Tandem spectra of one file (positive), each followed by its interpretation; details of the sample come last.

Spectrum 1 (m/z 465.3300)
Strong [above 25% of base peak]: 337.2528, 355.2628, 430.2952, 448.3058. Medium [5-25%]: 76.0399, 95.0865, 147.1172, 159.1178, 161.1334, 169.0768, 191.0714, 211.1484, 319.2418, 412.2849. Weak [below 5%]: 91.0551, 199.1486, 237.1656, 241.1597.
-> Tentative formulas, best first: C26H45N2O5+ (76% of fragment height). Under C26H45N2O5+: fragments: 448.3058 C26H42NO5+, 430.2952 C26H40NO4+, 412.2849 C26H38NO3+, 355.2628 C24H35O2+, 337.2528 C24H33O+, 319.2418 C24H31+, 211.1484 C16H19+, 169.0768 C11H9N2+, 161.1334 C12H17+, 159.1178 C12H15+, 147.1172 C11H15+, 95.0865 C7H11+, 91.0551 C7H7+, 76.0399 C2H6NO2+. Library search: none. Observed at 5.8 min.

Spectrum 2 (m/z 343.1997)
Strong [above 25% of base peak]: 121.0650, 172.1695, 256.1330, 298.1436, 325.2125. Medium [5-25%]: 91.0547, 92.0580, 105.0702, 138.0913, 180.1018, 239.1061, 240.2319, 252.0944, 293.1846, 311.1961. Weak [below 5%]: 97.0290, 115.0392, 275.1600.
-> Fragments with one fitting formula: 121.0650 C8H9O+, 105.0702 C8H9+, 91.0547 C7H7+. Commonly read as 91.0547 (benzyl or tropylium), though other structures fit. Tentative formulas, best first: C20H27N2O3+ (81% of fragment height). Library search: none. Observed at 5.8 min.

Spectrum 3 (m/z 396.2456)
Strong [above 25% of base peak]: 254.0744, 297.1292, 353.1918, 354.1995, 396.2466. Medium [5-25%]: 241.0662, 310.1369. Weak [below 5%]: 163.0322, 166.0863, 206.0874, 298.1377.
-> Ion formula probably C24H34N3S+. Observed at 5.9 min.
Peak formulas, by exact mass: 396.2466 precursor; 354.1995 C21H28N3S+ loss of C3H6; 353.1918 C21H27N3S+•; 310.1369 C18H20N3S+ loss of C6H14; 298.1377 C17H20N3S+ loss of C7H14; 297.1292 C17H19N3S+•; 254.0744 C14H12N3S+; 163.0322 C8H7N2S+

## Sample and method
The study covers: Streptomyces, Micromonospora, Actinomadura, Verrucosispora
Mass spectrometer: Q Exactive
Method: Q Exactive, C18, positive mode
Time: 7 days
Extract: ethyl acetate
Strain: PTE-030
Material: bacterial culture crude extract
Medium: medium A1
Study: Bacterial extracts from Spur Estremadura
